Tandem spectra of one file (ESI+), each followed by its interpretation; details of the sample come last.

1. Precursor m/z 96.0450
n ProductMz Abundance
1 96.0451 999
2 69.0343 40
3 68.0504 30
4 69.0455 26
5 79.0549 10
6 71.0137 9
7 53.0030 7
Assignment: Losses from the precursor: HCN to 69.0343, CO to 68.0504. Eluted at 22.5 min.

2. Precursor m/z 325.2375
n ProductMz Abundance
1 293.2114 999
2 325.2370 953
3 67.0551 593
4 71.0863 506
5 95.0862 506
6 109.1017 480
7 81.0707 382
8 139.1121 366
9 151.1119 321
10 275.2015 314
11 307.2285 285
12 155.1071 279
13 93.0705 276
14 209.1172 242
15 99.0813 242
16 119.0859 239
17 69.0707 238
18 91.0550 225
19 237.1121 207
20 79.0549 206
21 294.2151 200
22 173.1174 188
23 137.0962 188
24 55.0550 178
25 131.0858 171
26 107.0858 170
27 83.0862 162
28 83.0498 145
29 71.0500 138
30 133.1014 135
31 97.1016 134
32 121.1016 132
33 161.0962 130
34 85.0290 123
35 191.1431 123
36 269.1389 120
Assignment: Losses from the precursor: H2O to 307.2285, CH4O to 293.2114. A weak lead: FA 18:3;O2 methyl ester, C19H32O4, [M+H]+. Estimated probability 0.60. Eluted at 22.5 min.

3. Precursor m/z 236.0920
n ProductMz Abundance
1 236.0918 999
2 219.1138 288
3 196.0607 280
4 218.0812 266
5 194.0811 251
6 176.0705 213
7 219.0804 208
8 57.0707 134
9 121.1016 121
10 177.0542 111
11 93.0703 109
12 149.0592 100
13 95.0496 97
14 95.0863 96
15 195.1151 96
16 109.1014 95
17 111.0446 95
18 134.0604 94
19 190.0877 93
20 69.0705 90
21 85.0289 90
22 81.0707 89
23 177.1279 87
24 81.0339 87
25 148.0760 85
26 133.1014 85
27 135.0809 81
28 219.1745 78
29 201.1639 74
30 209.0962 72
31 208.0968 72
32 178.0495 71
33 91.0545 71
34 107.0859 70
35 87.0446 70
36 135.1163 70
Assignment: Losses from the precursor: H2O to 218.0812, C2H2O to 194.0811, CH2O2 to 190.0877, C2H4O2 to 176.0705. Composition C12H14NO4+; not identified further. Estimated probability 0.99. Eluted at 22.5 min.

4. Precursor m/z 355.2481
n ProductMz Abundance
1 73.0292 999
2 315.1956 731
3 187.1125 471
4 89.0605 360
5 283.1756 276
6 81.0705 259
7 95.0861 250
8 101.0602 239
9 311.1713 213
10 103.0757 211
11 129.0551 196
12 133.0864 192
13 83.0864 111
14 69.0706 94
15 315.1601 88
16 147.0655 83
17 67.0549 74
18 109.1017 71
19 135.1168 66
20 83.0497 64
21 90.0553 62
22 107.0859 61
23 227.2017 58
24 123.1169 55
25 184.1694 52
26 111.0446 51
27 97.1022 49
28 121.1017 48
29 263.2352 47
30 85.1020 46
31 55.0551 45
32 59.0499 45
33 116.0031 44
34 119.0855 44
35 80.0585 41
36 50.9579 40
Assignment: Best ion formula, uncertain: C20H35O5+. Estimated probability 0.65. Eluted at 22.5 min.

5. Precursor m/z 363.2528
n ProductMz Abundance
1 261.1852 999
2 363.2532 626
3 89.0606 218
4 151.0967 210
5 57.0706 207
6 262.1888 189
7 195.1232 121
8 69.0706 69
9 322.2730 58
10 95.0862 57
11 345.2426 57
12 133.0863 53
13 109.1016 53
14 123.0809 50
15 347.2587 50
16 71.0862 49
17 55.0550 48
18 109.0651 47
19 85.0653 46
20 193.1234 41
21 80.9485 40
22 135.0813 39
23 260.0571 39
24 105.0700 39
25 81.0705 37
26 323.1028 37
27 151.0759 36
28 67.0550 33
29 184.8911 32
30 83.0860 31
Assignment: Best ion formula, uncertain: C22H35O4+. Estimated probability 0.81. Eluted at 22.6 min.

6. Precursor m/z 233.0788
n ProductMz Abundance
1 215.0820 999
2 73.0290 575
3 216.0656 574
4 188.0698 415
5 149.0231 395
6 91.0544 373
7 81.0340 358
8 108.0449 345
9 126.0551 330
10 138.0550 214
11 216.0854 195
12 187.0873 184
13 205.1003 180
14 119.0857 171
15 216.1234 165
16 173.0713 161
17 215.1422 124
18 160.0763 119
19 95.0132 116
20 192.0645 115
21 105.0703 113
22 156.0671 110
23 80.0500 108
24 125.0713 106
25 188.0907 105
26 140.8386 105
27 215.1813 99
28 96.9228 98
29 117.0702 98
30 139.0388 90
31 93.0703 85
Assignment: By mass alone: 173.0713 C10H9N2O+, 126.0551 C6H8NO2+, 119.0857 C9H11+, 108.0449 C6H6NO+, 95.0132 C5H3O2+, 91.0544 C7H7+, 81.0340 C5H5O+, 73.0290 C3H5O2+. Possible markers: 91.0544 (benzyl or tropylium). Eluted at 22.7 min.

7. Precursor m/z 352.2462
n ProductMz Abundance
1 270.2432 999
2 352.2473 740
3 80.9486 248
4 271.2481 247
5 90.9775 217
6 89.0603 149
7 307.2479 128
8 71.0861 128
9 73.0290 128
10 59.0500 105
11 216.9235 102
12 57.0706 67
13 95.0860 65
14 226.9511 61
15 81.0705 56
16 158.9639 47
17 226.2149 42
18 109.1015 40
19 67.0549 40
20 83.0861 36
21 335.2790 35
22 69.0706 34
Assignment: Best ion formula, uncertain: C18H35NNaO4+. This ion alone may not settle the call. Estimated probability 0.71. Eluted at 22.7 min.

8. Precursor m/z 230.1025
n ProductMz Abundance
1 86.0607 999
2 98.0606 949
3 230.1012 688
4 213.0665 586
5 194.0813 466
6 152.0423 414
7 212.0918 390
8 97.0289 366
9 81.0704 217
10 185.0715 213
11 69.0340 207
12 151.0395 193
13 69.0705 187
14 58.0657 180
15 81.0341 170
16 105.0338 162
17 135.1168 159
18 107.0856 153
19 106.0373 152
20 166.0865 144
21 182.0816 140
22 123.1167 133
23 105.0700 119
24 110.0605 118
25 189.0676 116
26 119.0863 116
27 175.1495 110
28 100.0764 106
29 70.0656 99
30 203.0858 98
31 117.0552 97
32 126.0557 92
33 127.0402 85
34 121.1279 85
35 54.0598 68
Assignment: Losses from the precursor: H2O to 212.0918, 2 H2O to 194.0813, CH2O2 + H2O to 166.0865, C5H8O4 to 98.0606. By mass alone: 98.0606 C5H8NO+, 97.0289 C5H5O2+, 86.0607 C4H8NO+, 81.0704 C6H9+, 81.0341 C5H5O+, 69.0705 C5H9+, 69.0340 C4H5O+, 58.0657 C3H8N+. Eluted at 22.8 min.

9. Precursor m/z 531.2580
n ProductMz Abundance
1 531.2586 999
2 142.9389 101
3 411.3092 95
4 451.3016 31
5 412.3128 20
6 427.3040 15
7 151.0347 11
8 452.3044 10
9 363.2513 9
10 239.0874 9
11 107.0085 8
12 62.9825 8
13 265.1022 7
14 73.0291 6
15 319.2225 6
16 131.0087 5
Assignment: Losses from the precursor: SO3 to 451.3016. By mass alone: 73.0291 C3H5O2+. Eluted at 22.8 min.

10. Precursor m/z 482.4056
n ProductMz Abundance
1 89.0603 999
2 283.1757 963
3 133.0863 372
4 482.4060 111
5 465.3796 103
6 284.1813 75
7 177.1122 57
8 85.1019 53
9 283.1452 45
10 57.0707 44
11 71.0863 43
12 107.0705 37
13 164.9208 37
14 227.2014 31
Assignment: Losses from the precursor: NH3 to 465.3796. Likely formula C25H52O7 ([M+NH4]+, ion C25H56NO7+). Estimated probability 0.89. Eluted at 22.8 min.
Possible structures for C25H52O7 [M+NH4]+ (probability): CCCCCCCCCCCCCOCCOCCOCCOCCOCCOCCO, p=0.28; CCCCCCCCCCCC(C)OCCOCCOCCOCCOCCOCCO (in silico), p=0.06; none of these, p=0.66

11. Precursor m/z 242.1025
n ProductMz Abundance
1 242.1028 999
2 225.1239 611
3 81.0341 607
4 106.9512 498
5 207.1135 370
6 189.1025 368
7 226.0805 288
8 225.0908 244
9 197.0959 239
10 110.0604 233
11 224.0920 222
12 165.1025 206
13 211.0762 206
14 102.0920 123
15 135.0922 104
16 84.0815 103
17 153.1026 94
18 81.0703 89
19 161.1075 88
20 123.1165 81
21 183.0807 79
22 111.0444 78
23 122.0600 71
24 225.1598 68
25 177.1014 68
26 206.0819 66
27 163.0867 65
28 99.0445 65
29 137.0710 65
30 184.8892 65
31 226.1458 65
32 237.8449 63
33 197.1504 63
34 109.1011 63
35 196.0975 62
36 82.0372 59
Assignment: Losses from the precursor: H2O to 224.0920, 2 H2O to 206.0819, CH2O2 to 196.0975, C5H8O4 to 110.0604. Best ion formula, uncertain: C11H16NO5+. This spectrum alone may not be enough to confirm it. Some main peaks are unassigned, so the spectrum may be mixed. Eluted at 22.8 min.

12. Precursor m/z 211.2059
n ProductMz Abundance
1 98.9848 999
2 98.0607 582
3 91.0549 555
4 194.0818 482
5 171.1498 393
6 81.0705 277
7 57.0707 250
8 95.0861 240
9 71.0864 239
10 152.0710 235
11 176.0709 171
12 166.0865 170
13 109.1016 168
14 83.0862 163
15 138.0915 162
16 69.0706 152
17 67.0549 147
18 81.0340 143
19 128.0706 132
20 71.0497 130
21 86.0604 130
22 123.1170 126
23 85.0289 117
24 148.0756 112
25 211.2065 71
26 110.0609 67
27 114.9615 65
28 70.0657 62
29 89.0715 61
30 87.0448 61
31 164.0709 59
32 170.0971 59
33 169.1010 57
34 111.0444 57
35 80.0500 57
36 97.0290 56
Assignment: Best ion formula, uncertain: C14H27O+. This spectrum alone may not be enough to confirm it. Some main peaks are unassigned, so the spectrum may be mixed. Eluted at 22.8 min.

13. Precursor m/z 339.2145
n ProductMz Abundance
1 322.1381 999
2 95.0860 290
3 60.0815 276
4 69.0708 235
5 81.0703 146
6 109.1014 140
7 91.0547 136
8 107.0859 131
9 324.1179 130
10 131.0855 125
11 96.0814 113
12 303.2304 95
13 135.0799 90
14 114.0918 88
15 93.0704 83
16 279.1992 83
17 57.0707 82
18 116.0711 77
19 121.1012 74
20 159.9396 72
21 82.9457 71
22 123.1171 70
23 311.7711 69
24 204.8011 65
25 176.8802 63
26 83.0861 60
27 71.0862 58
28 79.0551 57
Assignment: By mass alone: 114.0918 C6H12NO+, 109.1014 C8H13+, 107.0859 C8H11+, 96.0814 C6H10N+, 95.0860 C7H11+, 91.0547 C7H7+, 81.0703 C6H9+, 60.0815 C3H10N+. Eluted at 22.8 min.

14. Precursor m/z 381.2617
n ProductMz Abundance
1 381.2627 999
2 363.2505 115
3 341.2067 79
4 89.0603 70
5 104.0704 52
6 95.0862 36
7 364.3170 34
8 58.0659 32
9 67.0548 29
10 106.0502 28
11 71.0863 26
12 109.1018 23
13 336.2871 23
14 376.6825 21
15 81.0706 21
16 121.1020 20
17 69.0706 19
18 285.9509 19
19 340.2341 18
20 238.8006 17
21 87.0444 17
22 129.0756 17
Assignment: By mass alone: 121.1020 C9H13+, 109.1018 C8H13+, 106.0502 C3H8NO3+, 95.0862 C7H11+, 89.0603 C4H9O2+, 81.0706 C6H9+, 69.0706 C5H9+, 67.0548 C5H7+. Possible markers: 89.0603 (polyethylene glycol unit). Eluted at 22.8 min.

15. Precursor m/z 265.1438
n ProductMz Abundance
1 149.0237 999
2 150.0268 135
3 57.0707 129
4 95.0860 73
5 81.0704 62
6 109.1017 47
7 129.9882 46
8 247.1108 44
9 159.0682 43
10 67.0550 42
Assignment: Likely formula C15H20O4 ([M+H]+, ion C15H21O4+). Likely class: Benzene and substituted derivatives. Estimated probability 0.86. Eluted at 22.9 min.

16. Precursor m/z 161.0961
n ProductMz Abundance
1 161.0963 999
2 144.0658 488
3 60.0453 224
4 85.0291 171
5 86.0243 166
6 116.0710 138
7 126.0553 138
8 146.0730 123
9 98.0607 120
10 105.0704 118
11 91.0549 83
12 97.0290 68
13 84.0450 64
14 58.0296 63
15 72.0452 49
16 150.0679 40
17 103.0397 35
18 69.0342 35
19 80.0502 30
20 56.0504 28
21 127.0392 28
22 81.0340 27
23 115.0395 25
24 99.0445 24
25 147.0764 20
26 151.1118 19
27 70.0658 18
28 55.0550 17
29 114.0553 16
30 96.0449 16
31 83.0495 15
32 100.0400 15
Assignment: Composition C11H13O+; not identified further. Possibly formed in the source. Eluted at 22.9 min.

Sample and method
Source: Cyrtopodium glutiniferum
MS platform: Q Exactive Plus
Preparation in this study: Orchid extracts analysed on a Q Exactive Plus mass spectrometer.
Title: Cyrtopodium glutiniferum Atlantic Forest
